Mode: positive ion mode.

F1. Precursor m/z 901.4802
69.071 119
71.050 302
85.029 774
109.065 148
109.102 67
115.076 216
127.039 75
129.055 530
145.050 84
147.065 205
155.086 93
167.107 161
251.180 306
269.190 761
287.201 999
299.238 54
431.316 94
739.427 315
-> Losses from the precursor: C6H10O5 to 739.427. Peaks explained: 287.201 C19H27O2+, 85.029 C4H5O2+. Ion C45H73O18+, likely [M+H]+ of C45H72O18; structure open. Confidence 0.85. tR 286 s.

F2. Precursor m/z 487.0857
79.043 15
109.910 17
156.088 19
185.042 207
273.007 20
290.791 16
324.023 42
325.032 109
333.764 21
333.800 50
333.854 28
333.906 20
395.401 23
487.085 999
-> Losses from the precursor: C6H10O5 to 325.032. Likely Myricitrin, CC1OC(Oc2c(-c3cc(O)c(O)c(O)c3)oc3cc(O)cc(O)c3c2=O)C(O)C(O)C1O or a close isomer (C21H20O12, [M+Na]+). Class: Flavonoids. A better scan would help confirm this. Confidence 0.85. tR 273 s.
Possible structures for C21H20O12 [M+Na]+ (probability): Myricitrin, CC1OC(Oc2c(-c3cc(O)c(O)c(O)c3)oc3cc(O)cc(O)c3c2=O)C(O)C(O)C1O 0.37; not listed 0.63

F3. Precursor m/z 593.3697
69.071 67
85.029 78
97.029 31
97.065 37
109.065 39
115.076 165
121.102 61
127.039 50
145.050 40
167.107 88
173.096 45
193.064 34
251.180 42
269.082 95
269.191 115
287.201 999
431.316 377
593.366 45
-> Losses from the precursor: C6H10O5 to 431.316. Fragments: 431.316 C27H43O4+, 287.201 C19H27O2+, 269.191 C19H25O+, 269.082 C16H13O4+, 167.107 C10H15O2+, 115.076 C6H11O2+. Ion C33H53O9+, likely [M+H]+ of C33H52O9; structure open. Class: Steroids and steroid derivatives. Confidence 0.72. tR 288 s.

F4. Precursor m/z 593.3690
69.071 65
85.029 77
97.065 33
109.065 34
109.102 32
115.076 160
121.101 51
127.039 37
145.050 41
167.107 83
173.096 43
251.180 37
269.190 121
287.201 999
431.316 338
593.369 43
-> Losses from the precursor: C6H10O5 to 431.316. Peaks explained: 431.316 C27H43O4+, 287.201 C19H27O2+, 269.190 C19H25O+, 115.076 C6H11O2+. Ion C33H53O9+, likely [M+H]+ of C33H52O9; structure open. Class: Steroids and steroid derivatives. Confidence 0.73. tR 284 s.

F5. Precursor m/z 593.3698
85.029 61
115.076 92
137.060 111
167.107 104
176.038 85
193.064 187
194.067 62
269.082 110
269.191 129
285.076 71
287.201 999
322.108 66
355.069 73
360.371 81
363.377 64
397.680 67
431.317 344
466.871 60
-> Losses from the precursor: C6H10O5 to 431.317. Peaks explained: 431.317 C27H43O4+, 287.201 C19H27O2+. Best ion formula, uncertain: C33H53O9+. Confidence 0.53. tR 289 s.
Possible structures (probability): CC(CCC1(O)OC2CC3C4CC=C5CC(O)CC(O)C5(C)C4CCC3(C)C2C1C)COC1OC(CO)C(O)C(O)C1O as [M+H-H2O]+ 0.09; Agavoside A, CC1CCC2(OC1)OC1CC3C4CCC5CC(OC6OC(CO)C(O)C(O)C6O)CCC5(C)C4CC(=O)C3(C)C1C2C as [M+H]+ 0.04; not listed 0.87

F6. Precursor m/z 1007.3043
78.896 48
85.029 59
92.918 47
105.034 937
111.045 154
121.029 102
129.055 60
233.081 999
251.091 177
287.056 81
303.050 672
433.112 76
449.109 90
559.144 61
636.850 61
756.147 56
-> Ion C46H55O25+, likely [M+H]+ of C46H54O25; structure open. Class: Flavonoids. A better scan would help confirm this. Confidence 0.89. tR 272 s.

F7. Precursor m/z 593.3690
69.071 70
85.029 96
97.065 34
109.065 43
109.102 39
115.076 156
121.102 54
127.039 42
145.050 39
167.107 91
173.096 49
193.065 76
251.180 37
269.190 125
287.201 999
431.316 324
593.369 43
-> Losses from the precursor: C6H10O5 to 431.316. Assigned ions: 431.316 C27H43O4+, 287.201 C19H27O2+, 269.190 C19H25O+, 115.076 C6H11O2+. Ion C33H53O9+, likely [M+H]+ of C33H52O9; structure open. Class: Steroids and steroid derivatives. Confidence 0.72. tR 285 s.

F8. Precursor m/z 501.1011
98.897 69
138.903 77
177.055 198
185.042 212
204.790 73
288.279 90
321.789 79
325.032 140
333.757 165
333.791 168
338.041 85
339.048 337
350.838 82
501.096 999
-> Losses from the precursor: C6H10O5 to 339.048. Ranked ion formulas (unconfirmed): C22H22NaO12+ (46% of fragment height); C18H22N4O11P+ (46% of fragment height). tR 291 s.

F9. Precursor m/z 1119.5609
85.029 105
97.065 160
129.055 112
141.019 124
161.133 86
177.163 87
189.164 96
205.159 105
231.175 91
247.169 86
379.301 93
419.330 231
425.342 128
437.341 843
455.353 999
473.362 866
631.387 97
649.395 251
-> Fragments: 649.395 C36H57O10+, 473.362 C30H49O4+, 455.353 C30H47O3+, 437.341 C30H45O2+. [M+H]+ of C54H86O24; a weak lead is CC1OC(OC2C(OC3C(OC4CCC5(C)C(CCC6(C)C5CC=C5C7CC(C)(COC8OC(CO)C(O)C(O)C8O)CC(=O)C7(C)CCC56C)C4(C)CO)OC(C(=O)O)C(O)C3O)OC(CO)C(O)C2O)C(O)C(O)C1O or something close to it. Class: Prenol lipids. Confidence 0.51. tR 291 s.
Possible structures for C54H86O24 [M+H]+ (probability): CC1OC(OC2C(OC3C(OC4CCC5(C)C(CCC6(C)C5CC=C5C7CC(C)(COC8OC(CO)C(O)C(O)C8O)CC(=O)C7(C)CCC56C)C4(C)CO)OC(C(=O)O)C(O)C3O)OC(CO)C(O)C2O)C(O)C(O)C1O 0.11; not listed 0.89

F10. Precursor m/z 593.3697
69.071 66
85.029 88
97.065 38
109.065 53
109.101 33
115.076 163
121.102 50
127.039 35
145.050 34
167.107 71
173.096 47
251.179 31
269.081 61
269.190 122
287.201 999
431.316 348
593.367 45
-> Losses from the precursor: C6H10O5 to 431.316. Fragments: 431.316 C27H43O4+, 287.201 C19H27O2+, 269.190 C19H25O+, 115.076 C6H11O2+. Ion C33H53O9+, likely [M+H]+ of C33H52O9; structure open. Class: Steroids and steroid derivatives. Confidence 0.73. tR 288 s.

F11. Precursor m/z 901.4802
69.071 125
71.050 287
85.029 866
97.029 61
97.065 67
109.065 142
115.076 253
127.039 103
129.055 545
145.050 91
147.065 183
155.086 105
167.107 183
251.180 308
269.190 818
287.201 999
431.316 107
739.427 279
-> Losses from the precursor: C6H10O5 to 739.427. Fragments: 287.201 C19H27O2+, 269.190 C19H25O+, 129.055 C6H9O3+, 85.029 C4H5O2+. Ion C45H73O18+, likely [M+H]+ of C45H72O18; structure open. Class: Steroids and steroid derivatives. Confidence 0.85. tR 284 s.

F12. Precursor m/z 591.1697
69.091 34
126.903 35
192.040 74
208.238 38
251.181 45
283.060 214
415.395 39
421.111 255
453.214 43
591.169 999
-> Main product ions: 421.111 C18H22NaO10+, 283.060 C16H11O5+. Best ion formula, uncertain: C26H32NaO14+. Confidence 0.71. tR 291 s.

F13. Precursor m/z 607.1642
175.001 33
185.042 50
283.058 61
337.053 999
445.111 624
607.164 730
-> Losses from the precursor: C6H10O5 to 445.111. Assigned ions: 445.111 C20H22NaO10+, 337.053 C13H14NaO9+, 283.058 C14H12NaO5+, 185.042 C6H10NaO5+. [M+Na]+ of C26H32O15; a weak lead is O=C(OCc1ccccc1)c1ccc(OC2OC(CO)C(O)C(O)C2O)c(OC2OC(CO)C(O)C(O)C2O)c1O or something close to it. Confidence 0.51. tR 271 s.

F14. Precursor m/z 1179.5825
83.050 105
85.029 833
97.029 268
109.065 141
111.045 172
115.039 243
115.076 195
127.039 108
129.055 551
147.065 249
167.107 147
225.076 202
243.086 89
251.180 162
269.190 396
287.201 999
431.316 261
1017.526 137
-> Assigned ions: 431.316 C27H43O4+, 287.201 C19H27O2+, 269.190 C19H25O+, 129.055 C6H9O3+, 97.029 C5H5O2+, 85.029 C4H5O2+. Best ion formula, uncertain: C56H91O26+. Confidence 0.84. tR 273 s.

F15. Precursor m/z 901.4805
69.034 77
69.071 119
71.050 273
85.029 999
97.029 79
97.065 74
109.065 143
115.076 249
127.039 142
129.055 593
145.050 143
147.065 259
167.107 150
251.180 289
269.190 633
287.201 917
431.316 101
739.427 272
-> Losses from the precursor: C6H10O5 to 739.427. Main product ions: 287.201 C19H27O2+, 269.190 C19H25O+, 251.180 C19H23+, 129.055 C6H9O3+, 85.029 C4H5O2+, 71.050 C4H7O+. Ion C45H73O18+, likely [M+H]+ of C45H72O18; structure open. Confidence 0.85. tR 283 s.

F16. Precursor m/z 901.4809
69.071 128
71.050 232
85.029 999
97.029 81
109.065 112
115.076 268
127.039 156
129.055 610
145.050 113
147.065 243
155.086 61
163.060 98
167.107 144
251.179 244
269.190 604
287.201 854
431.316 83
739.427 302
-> Losses from the precursor: C6H10O5 to 739.427. Peaks explained: 287.201 C19H27O2+, 85.029 C4H5O2+. Ion C45H73O18+, likely [M+H]+ of C45H72O18; structure open. Class: Steroids and steroid derivatives. Confidence 0.84. tR 282 s.

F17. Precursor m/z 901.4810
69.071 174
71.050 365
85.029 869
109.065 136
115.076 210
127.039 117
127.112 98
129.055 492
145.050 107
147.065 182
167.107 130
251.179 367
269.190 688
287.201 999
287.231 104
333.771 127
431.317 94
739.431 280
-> Losses from the precursor: C6H10O5 to 739.431. Assigned ions: 287.201 C19H27O2+, 269.190 C19H25O+, 85.029 C4H5O2+. Ion C45H73O18+, likely [M+H]+ of C45H72O18; structure open. Class: Steroids and steroid derivatives. Confidence 0.83. tR 288 s.

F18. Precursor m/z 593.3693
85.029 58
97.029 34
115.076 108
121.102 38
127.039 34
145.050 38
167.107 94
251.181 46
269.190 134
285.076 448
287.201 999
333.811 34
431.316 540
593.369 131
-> Losses from the precursor: C6H10O5 to 431.316. Ion C33H53O9+, likely [M+H]+ of C33H52O9; structure open. Class: Steroids and steroid derivatives. Confidence 0.71. tR 280 s.

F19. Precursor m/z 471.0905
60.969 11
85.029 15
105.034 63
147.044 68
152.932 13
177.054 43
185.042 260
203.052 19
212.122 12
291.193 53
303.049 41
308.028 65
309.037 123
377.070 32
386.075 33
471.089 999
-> Losses from the precursor: C6H10O5 to 309.037. Peaks explained: 309.037 C15H10NaO6+, 303.049 C15H11O7+, 185.042 C6H10NaO5+, 177.054 C10H9O3+, 147.044 C9H7O2+, 105.034 C7H5O+. [M+Na]+ of C21H20O11; a weak lead is Kaempferol-3-O-glucoside, O=c1c(OC2OC(CO)C(O)C(O)C2O)c(-c2ccc(O)cc2)oc2cc(O)cc(O)c12 or something close to it. Class: Flavonoids. Confidence 0.60. tR 283 s.
Possible structures for C21H20O11 [M+Na]+ (probability): Kaempferol-3-O-glucoside, O=c1c(OC2OC(CO)C(O)C(O)C2O)c(-c2ccc(O)cc2)oc2cc(O)cc(O)c12 0.60; kaempferol 3-O-glucofuranoside, O=c1c(OC2OC(C(O)CO)C(O)C2O)c(-c2ccc(O)cc2)oc2cc(O)cc(O)c12 0.05; not listed 0.35

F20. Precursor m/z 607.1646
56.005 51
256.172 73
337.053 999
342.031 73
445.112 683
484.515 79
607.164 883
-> Losses from the precursor: C6H10O5 to 445.112. Best ion formula, uncertain: C26H32NaO15+. Confidence 0.64. tR 273 s.

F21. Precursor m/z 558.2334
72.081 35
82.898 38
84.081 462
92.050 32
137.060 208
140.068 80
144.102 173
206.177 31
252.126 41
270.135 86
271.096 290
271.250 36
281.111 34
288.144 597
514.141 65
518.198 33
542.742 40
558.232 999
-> Small ions: 92.050 C6H6N+, 84.081 C5H10N+, 72.081 C4H10N+. Often a marker: 84.081 (lysine or pipecolate immonium); isomers are possible. tR 297 s.

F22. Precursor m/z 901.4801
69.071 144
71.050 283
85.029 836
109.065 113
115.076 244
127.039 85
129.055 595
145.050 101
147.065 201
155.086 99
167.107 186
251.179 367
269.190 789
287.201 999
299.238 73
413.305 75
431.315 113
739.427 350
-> Losses from the precursor: C6H10O5 to 739.427. Peaks explained: 287.201 C19H27O2+, 269.190 C19H25O+, 129.055 C6H9O3+, 85.029 C4H5O2+. Ion C45H73O18+, likely [M+H]+ of C45H72O18; structure open. Confidence 0.84. tR 287 s.

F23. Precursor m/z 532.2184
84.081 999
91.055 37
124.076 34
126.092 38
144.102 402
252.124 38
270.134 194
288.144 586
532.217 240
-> Ranked ion formulas (unconfirmed): C27H34NO10+ (92% of fragment height). Assuming C27H34NO10+: fragment formulas: 288.144 C13H22NO6+, 270.134 C13H20NO5+. tR 278 s.

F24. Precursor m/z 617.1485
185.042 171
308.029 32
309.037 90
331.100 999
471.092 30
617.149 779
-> Likely kaempferol-3-O-rutinoside, CC1OC(OCC2OC(Oc3c(-c4ccc(O)cc4)oc4cc(O)cc(O)c4c3=O)C(O)C(O)C2O)C(O)C(O)C1O or a close isomer (C27H30O15, [M+Na]+). Confidence 0.83. tR 264 s.
Possible structures for C27H30O15 [M+Na]+ (probability): kaempferol-3-O-rutinoside, CC1OC(OCC2OC(Oc3c(-c4ccc(O)cc4)oc4cc(O)cc(O)c4c3=O)C(O)C(O)C2O)C(O)C(O)C1O 0.83; not listed 0.17

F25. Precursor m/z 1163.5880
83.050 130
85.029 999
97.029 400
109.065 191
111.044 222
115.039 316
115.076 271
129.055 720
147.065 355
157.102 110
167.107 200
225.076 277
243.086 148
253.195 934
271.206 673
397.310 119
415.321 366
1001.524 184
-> Main product ions: 253.195 C19H25+, 129.055 C6H9O3+, 85.029 C4H5O2+. Ion C56H91O25+, likely [M+H]+ of C56H90O25; structure open. Class: Steroids and steroid derivatives. Confidence 0.80. tR 294 s.

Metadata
Sample origin: Melilotus officinalis
MS platform: Orbitrap Fusion
Study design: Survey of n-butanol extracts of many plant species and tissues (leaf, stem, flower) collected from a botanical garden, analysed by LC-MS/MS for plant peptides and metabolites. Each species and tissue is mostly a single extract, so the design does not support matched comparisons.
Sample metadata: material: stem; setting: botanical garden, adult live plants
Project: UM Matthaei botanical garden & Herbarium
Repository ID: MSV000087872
